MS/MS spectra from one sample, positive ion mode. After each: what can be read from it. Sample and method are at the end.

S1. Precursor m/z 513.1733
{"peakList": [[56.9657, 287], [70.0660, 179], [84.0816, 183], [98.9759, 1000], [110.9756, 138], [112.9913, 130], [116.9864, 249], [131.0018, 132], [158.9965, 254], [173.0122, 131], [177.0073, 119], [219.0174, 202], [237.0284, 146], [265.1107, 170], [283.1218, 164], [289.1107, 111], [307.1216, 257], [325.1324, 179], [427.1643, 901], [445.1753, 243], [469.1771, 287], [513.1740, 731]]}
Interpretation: Reads as metal adduct ion. Energy setting: 27.5.

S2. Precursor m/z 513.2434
{"peakList": [[91.0549, 43, "C7H7+"], [121.0651, 143, "C8H9O+"], [223.1118, 52, "C16H15O+"], [235.1120, 64, "C17H15O+"], [238.0990, 87], [247.1123, 58, "C18H15O+"], [248.1198, 80], [249.1277, 49, "C18H17O+"], [253.1225, 93, "C17H17O2+"], [258.1045, 166, "C19H14O+•"], [259.1125, 41, "C19H15O+"], [261.0915, 107, "C18H13O2+"], [263.1434, 62, "C19H19O+"], [273.1275, 219, "C20H17O+"], [275.1074, 46, "C19H15O2+"], [276.1148, 364, "C19H16O2+•"], [291.1381, 1000, "C20H19O2+"]]}
Interpretation: Ion formula probably C36H33O3+. Energy setting: 27.5.
Structure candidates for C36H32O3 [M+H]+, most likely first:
- Jinflexin D, Cc1cc2ccc3c(C)c(O)ccc3c2cc1C1CC=Cc2c3c(c(C)c(O)c21)CCc1c-3ccc(O)c1C 0.38
- something else 0.62

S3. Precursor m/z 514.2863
{"peakList": [[79.0550, 100, "C6H7+"], [81.0342, 944, "C5H5O+"], [81.0705, 70, "C6H9+"], [83.0862, 251, "C6H11+"], [91.0549, 151, "C7H7+"], [93.0705, 68, "C7H9+"], [95.0497, 297, "C6H7O+"], [105.0702, 102, "C8H9+"], [111.0807, 127, "C7H11O+"], [119.0856, 134, "C9H11+"], [121.1016, 69, "C9H13+"], [129.0700, 86, "C10H9+"], [131.0854, 83, "C10H11+"], [147.1168, 91, "C11H15+"], [157.1012, 93, "C12H13+"], [175.1120, 161, "C12H15O+"], [193.1225, 887, "C12H17O2+"], [267.1591, 489, "C15H23O4+"], [285.1699, 1000], [309.1709, 92], [313.1191, 129], [373.1399, 239]]}
Interpretation: Ion C22H44NO12+, likely [M+NH4]+ of C22H40O12; structure open. Energy setting: 27.5.

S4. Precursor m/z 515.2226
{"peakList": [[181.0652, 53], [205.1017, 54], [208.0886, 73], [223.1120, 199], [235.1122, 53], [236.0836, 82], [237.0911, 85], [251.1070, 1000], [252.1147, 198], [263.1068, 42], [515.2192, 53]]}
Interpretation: Candidate ion formulas, none certain: C35H31O4+ 0.82. If right, neutral C35H30O4, [M+H]+. Assuming C35H31O4+: main product ions: 263.1068 C18H15O2+, 251.1070 C17H15O2+, 237.0911 C16H13O2+, 235.1122 C17H15O+, 223.1120 C16H15O+, 205.1017 C16H13+, 181.0652 C13H9O+. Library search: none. Energy setting: 27.5.

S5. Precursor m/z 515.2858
{"peakList": [[69.0344, 424, "C4H5O+"], [81.0344, 149, "C5H5O+"], [85.0292, 1000, "C4H5O2+"], [93.0706, 160, "C7H9+"], [95.0861, 220, "C7H11+"], [97.0290, 342, "C5H5O2+"], [105.0704, 183, "C8H9+"], [107.0861, 225, "C8H11+"], [119.0860, 176, "C9H11+"], [121.0652, 486, "C8H9O+"], [123.0808, 209, "C8H11O+"], [127.0393, 206, "C6H7O3+"], [135.0807, 359, "C9H11O+"], [147.0806, 149, "C10H11O+"], [161.0965, 168, "C11H13O+"], [269.1903, 182, "C19H25O+"], [287.2010, 166, "C19H27O2+"], [299.2007, 250], [317.2117, 202, "C20H29O3+"], [335.2221, 267, "C20H31O4+"], [353.2329, 223, "C20H33O5+"], [515.2859, 658, "C26H43O10+ (precursor)"]]}
Interpretation: Ion formula probably C26H43O10+. Energy setting: 27.5.

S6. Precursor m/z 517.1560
{"peakList": [[89.0393, 49, "C7H5+"], [117.0339, 71, "C8H5O+"], [135.0443, 142, "C8H7O2+"], [145.0286, 112, "C9H5O2+"], [163.0392, 1000, "C9H7O3+"]]}
Interpretation: [M+H]+ of C22H28O14; a weak lead is O=C(C=Cc1ccc(OC2OC(CO)C(O)C(O)C2O)c(O)c1)OC1CC(O)(C(=O)O)CC(O)C1O or something close to it. Energy setting: 27.5.
Structure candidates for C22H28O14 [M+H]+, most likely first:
- O=C(C=Cc1ccc(OC2OC(CO)C(O)C(O)C2O)c(O)c1)OC1CC(O)(C(=O)O)CC(O)C1O 0.13
- 4-O-(4-O-glucopyranosylcaffeoyl)quinic acid, O=C(C=Cc1ccc(OC2OC(CO)C(O)C(O)C2O)c(O)c1)OC1C(O)CC(O)(C(=O)O)CC1O 0.06
- something else 0.81

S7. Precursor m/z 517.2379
{"peakList": [[208.0889, 52], [223.1119, 133, "C16H15O+"], [227.1082, 42, "C15H15O2+"], [236.0833, 121, "C16H12O2+•"], [249.0911, 54, "C17H13O2+"], [250.0992, 81], [251.1069, 1000, "C17H15O2+"], [252.1137, 73], [265.1226, 184, "C18H17O2+"], [277.1223, 45, "C19H17O2+"], [455.1627, 42], [469.1809, 117, "C33H25O3+ loss of C2H8O"], [473.1753, 63, "C32H25O4+ loss of C3H8"], [484.2029, 113], [487.1910, 71, "C33H27O4+ loss of C2H6"], [488.1972, 90], [499.2284, 148, "C35H31O3+ loss of H2O"], [502.2136, 77], [517.2366, 212, "C35H33O4+ (precursor)"]]}
Interpretation: Ion formula probably C35H33O4+. Energy setting: 27.5.

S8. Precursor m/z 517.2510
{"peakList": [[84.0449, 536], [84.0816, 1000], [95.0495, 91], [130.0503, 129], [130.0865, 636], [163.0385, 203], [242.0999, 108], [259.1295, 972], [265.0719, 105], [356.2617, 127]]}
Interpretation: The ion at 259.1295 would be the monomer if this is a proton-bound dimer. Fragments with one fitting formula: 130.0865 C6H12NO2+, 130.0503 C5H8NO3+, 95.0495 C6H7O+, 84.0449 C4H6NO+. Commonly read as 84.0449 (glutamate or glutamine fragment), though other structures fit. No formula scored well. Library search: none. Energy setting: 27.5.

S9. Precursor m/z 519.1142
{"peakList": [[153.0184, 52, "C7H5O4+"], [271.0604, 1000, "C15H11O5+"]]}
Interpretation: Likely O=C(O)CC(=O)OCC1OC(Oc2cc(O)c3c(=O)cc(-c4ccc(O)cc4)oc3c2)C(O)C(O)C1O or a close isomer (C24H22O13, [M+H]+). Energy setting: 27.5.

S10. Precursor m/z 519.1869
{"peakList": [[69.0343, 52, "C4H5O+"], [79.0550, 46, "C6H7+"], [85.0291, 104, "C4H5O2+"], [97.0655, 108, "C6H9O+"], [137.0598, 333, "C8H9O2+"], [153.0185, 53, "C7H5O4+"], [161.0598, 123, "C10H9O2+"], [163.0392, 118, "C9H7O3+"], [215.0703, 49, "C13H11O3+"], [219.0808, 48, "C16H11O+"], [247.0759, 50, "C17H11O2+"], [259.0967, 48, "C15H15O4+"], [261.0915, 50, "C18H13O2+"], [271.0603, 1000, "C15H11O5+"], [277.0860, 47, "C18H13O3+"], [289.0861, 70], [307.0963, 137, "C19H15O4+"], [309.1132, 63, "C19H17O4+"], [321.1122, 157, "C20H17O4+"], [327.1220, 136], [339.1226, 134, "C20H19O5+"], [357.1333, 65, "C20H21O6+"]]}
Interpretation: Ion C26H31O11+, likely [M+H]+ of C26H30O11; structure open. Energy setting: 27.5.

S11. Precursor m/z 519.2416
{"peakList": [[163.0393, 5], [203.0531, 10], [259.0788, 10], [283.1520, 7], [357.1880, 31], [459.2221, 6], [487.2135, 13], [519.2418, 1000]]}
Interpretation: Ion C22H40NaO12+, likely [M+Na]+ of C22H40O12; structure open. Energy setting: 27.5.

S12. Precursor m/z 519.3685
{"peakList": [[55.0551, 365, "C4H7+"], [67.0551, 212, "C5H7+"], [69.0707, 329, "C5H9+"], [79.0550, 291, "C6H7+"], [81.0706, 221, "C6H9+"], [83.0862, 309, "C6H11+"], [91.0547, 114, "C7H7+"], [93.0705, 441, "C7H9+"], [95.0861, 435, "C7H11+"], [97.1017, 171, "C7H13+"], [105.0704, 97, "C8H9+"], [107.0860, 330, "C8H11+"], [117.0702, 98, "C9H9+"], [119.0859, 110, "C9H11+"], [121.1014, 146, "C9H13+"], [135.1170, 543, "C10H15+"], [145.1013, 309, "C11H13+"], [163.1118, 626, "C11H15O+"], [181.1224, 144, "C11H17O2+"], [227.1279, 1000, "C12H19O4+"], [237.2211, 108, "C16H29O+"], [519.3680, 717, "C31H51O6+ (precursor)"]]}
Interpretation: Ion formula probably C31H51O6+. Energy setting: 27.5.

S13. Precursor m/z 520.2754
{"peakList": [[55.0552, 641, "C4H7+"], [67.0550, 133, "C5H7+"], [69.0707, 219, "C5H9+"], [79.0548, 132, "C6H7+"], [81.0706, 385, "C6H9+"], [85.0290, 174, "C4H5O2+"], [91.0549, 180, "C7H7+"], [93.0706, 476, "C7H9+"], [95.0861, 182, "C7H11+"], [97.0652, 141, "C6H9O+"], [105.0704, 345, "C8H9+"], [107.0859, 297, "C8H11+"], [109.0652, 222, "C7H9O+"], [109.1013, 183, "C8H13+"], [119.0857, 216, "C9H11+"], [121.1016, 1000, "C9H13+"], [133.1015, 134, "C10H13+"], [135.1171, 277, "C10H15+"], [145.1012, 234, "C11H13+"], [151.1122, 127, "C10H15O+"], [201.1639, 188, "C15H21+"], [219.1748, 289, "C15H23O+"]]}
Interpretation: Ion C24H42NO11+, likely [M+NH4]+ of C24H38O11; structure open. Energy setting: 27.5.

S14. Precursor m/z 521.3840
{"peakList": [[55.0552, 114, "C4H7+"], [57.0708, 249, "C4H9+"], [67.0551, 195, "C5H7+"], [69.0708, 92, "C5H9+"], [71.0864, 168, "C5H11+"], [79.0550, 196, "C6H7+"], [81.0706, 232, "C6H9+"], [83.0863, 121, "C6H11+"], [85.1019, 100, "C6H13+"], [93.0705, 287, "C7H9+"], [95.0862, 428, "C7H11+"], [107.0860, 201, "C8H11+"], [109.1016, 73, "C8H13+"], [117.0702, 74, "C9H9+"], [119.0860, 72, "C9H11+"], [121.1015, 90, "C9H13+"], [135.1170, 350, "C10H15+"], [145.1013, 204, "C11H13+"], [163.1120, 488, "C11H15O+"], [181.1224, 112, "C11H17O2+"], [227.1280, 1000, "C12H19O4+"], [521.3842, 586, "C31H53O6+ (precursor)"]]}
Interpretation: Ion formula probably C31H53O6+. Energy setting: 27.5.

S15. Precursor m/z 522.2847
{"peakList": [[55.0552, 115, "C4H7+"], [57.0344, 62, "C3H5O+"], [67.0551, 236, "C5H7+"], [69.0708, 154, "C5H9+"], [79.0551, 78, "C6H7+"], [81.0707, 264, "C6H9+"], [83.0863, 75, "C6H11+"], [86.0972, 69, "C5H12N+"], [88.0401, 51, "C3H6NO2+"], [93.0706, 76, "C7H9+"], [95.0862, 196, "C7H11+"], [98.9847, 52, "H4O4P+"], [104.1076, 131, "C5H14NO+"], [109.1017, 73, "C8H13+"], [184.0737, 96, "C5H15NO4P+"], [337.2740, 1000, "C21H37O3+"]]}
Interpretation: Likely the lipid LPS 18:2 (C24H44NO9P, [M+H]+). Energy setting: 27.5.

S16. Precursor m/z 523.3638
{"peakList": [[55.0552, 931, "C4H7+"], [67.0551, 900, "C5H7+"], [69.0707, 237, "C5H9+"], [79.0550, 745, "C6H7+"], [81.0344, 267, "C5H5O+"], [81.0706, 1000, "C6H9+"], [83.0863, 581, "C6H11+"], [91.0549, 290, "C7H7+"], [93.0705, 587, "C7H9+"], [95.0862, 586, "C7H11+"], [97.1018, 957, "C7H13+"], [107.0860, 724, "C8H11+"], [109.1017, 349, "C8H13+"], [121.1015, 242, "C9H13+"], [125.0964, 834, "C8H13O+"], [172.9526, 225], [189.1124, 703, "C9H17O4+"], [227.1281, 680, "C12H19O4+"], [245.1387, 860, "C12H21O5+"], [261.2215, 640, "C18H29O+"], [313.2743, 251, "C19H37O3+"], [335.2589, 569, "C21H35O3+"]]}
Interpretation: Ion formula probably C30H51O7+. Energy setting: 27.5.

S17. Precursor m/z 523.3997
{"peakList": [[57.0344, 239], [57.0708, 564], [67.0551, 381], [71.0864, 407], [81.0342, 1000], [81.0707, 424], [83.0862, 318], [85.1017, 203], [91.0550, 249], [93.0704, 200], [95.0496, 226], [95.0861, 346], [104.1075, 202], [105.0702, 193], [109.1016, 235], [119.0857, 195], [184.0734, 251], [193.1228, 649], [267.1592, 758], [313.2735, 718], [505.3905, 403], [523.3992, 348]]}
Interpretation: Neutral losses: H2O to 505.3905. Fragments with one fitting formula: 119.0857 C9H11+, 109.1016 C8H13+, 105.0702 C8H9+, 104.1075 C5H14NO+, 95.0861 C7H11+, 95.0496 C6H7O+, 93.0704 C7H9+, 85.1017 C6H13+, 83.0862 C6H11+. Commonly read as 104.1075 (choline), though other structures fit. No formula scored well. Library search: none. Energy setting: 27.5.

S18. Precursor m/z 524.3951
{"peakList": [[55.0551, 137, "C4H7+"], [57.0344, 142, "C3H5O+"], [67.0551, 1000, "C5H7+"], [69.0708, 81, "C5H9+"], [79.0550, 243, "C6H7+"], [81.0707, 369, "C6H9+"], [83.0863, 90, "C6H11+"], [91.0550, 137, "C7H7+"], [93.0706, 256, "C7H9+"], [95.0862, 284, "C7H11+"], [105.0703, 61, "C8H9+"], [107.0861, 108, "C8H11+"], [109.1017, 698, "C8H13+"], [119.0860, 115, "C9H11+"], [121.1015, 99, "C9H13+"], [135.1169, 62, "C10H15+"], [155.1070, 87, "C9H15O2+"], [173.1177, 190, "C9H17O3+"], [229.1438, 669, "C12H21O4+"], [261.2211, 122, "C18H29O+"], [335.2585, 713, "C21H35O3+"], [489.3576, 340, "C30H49O5+ loss of H2O + NH3"]]}
Interpretation: Ion formula probably C30H54NO6+. Energy setting: 27.5.

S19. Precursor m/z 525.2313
{"peakList": [[55.0550, 35, "C4H7+"], [57.0345, 27, "C3H5O+"], [67.0551, 41, "C5H7+"], [69.0709, 26, "C5H9+"], [79.0551, 39, "C6H7+"], [81.0343, 30, "C5H5O+"], [81.0705, 48, "C6H9+"], [85.0293, 29, "C4H5O2+"], [93.0705, 48, "C7H9+"], [97.0655, 56, "C6H9O+"], [105.0705, 29, "C8H9+"], [107.0864, 32, "C8H11+"], [121.1015, 27, "C9H13+"], [245.0646, 35, "C8H14NaO7+"], [259.1671, 27, "C15H24NaO2+"], [261.1832, 26, "C15H26NaO2+"], [277.1786, 25, "C15H26NaO3+"], [287.0366, 73], [289.0533, 559, "C9H14NaO9+"], [439.2332, 36, "C23H35O8+ loss of CH3NaO3"], [481.2415, 285, "C23H38NaO9+ loss of CO2"], [525.2311, 1000, "C24H38NaO11+ (precursor)"]]}
Interpretation: Ion C24H38NaO11+, likely [M+Na]+ of C24H38O11; structure open. Energy setting: 27.5.

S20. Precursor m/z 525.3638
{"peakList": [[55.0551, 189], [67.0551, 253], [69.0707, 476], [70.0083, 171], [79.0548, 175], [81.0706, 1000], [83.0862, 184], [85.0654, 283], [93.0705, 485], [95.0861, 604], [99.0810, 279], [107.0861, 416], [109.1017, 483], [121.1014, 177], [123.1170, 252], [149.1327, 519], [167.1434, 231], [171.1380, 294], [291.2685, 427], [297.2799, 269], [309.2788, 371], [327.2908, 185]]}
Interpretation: Fragments with one fitting formula: 171.1380 C10H19O2+, 167.1434 C11H19O+, 149.1327 C11H17+, 123.1170 C9H15+, 121.1014 C9H13+, 109.1017 C8H13+, 107.0861 C8H11+, 99.0810 C6H11O+, 95.0861 C7H11+, 93.0705 C7H9+, 85.0654 C5H9O+, 83.0862 C6H11+, 79.0548 C6H7+. No formula scored well. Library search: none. Energy setting: 27.5.

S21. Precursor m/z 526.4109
{"peakList": [[55.0551, 151, "C4H7+"], [57.0345, 107, "C3H5O+"], [67.0551, 1000, "C5H7+"], [69.0707, 150, "C5H9+"], [79.0551, 84, "C6H7+"], [81.0706, 378, "C6H9+"], [83.0863, 113, "C6H11+"], [89.0600, 85], [91.0549, 94, "C7H7+"], [93.0706, 106, "C7H9+"], [95.0862, 243, "C7H11+"], [107.0860, 54, "C8H11+"], [109.1017, 766, "C8H13+"], [119.0860, 65, "C9H11+"], [133.0858, 78], [155.1070, 106, "C9H15O2+"], [173.1172, 198, "C9H17O3+"], [229.1437, 956, "C12H21O4+"], [263.2374, 50, "C18H31O+"], [327.2019, 56], [337.2739, 847, "C21H37O3+"], [491.3737, 447, "C30H51O5+ loss of H2O + NH3"]]}
Interpretation: Ion formula probably C30H56NO6+. Energy setting: 27.5.

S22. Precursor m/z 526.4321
{"peakList": [[55.0551, 52, "C4H7+"], [57.0708, 562, "C4H9+"], [67.0550, 49, "C5H7+"], [69.0708, 91, "C5H9+"], [71.0864, 518, "C5H11+"], [73.0656, 43, "C4H9O+"], [83.0863, 43, "C6H11+"], [85.1019, 321, "C6H13+"], [89.0604, 1000], [95.0862, 43, "C7H11+"], [97.1020, 40, "C7H13+"], [99.1175, 48, "C7H15+"], [113.1329, 57, "C8H17+"], [127.1486, 40, "C9H19+"], [133.0862, 673], [177.1124, 242], [221.1387, 57], [315.2890, 53], [327.2018, 187, "C14H31O8+"], [509.4050, 171, "C27H57O8+ loss of NH3"]]}
Interpretation: [M+NH4]+ of C27H56O8; a weak lead is CCCCCCCCCCCCCOCCOCCOCCOCCOCCOCCOCCO or something close to it. Energy setting: 27.5.
Structure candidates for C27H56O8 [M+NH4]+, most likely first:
- CCCCCCCCCCCCCOCCOCCOCCOCCOCCOCCOCCO 0.68
- CC(C)CCCCCCCCCCOCCOCCOCCOCCOCCOCCOCCO 0.04
- something else 0.28

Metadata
Organism listed for the study: Juncus setchuensis
Mass spectrometer: Q Exactive
Project: Reference metabolome of Juncus setchuensis, several tissues, redundant spectra removed
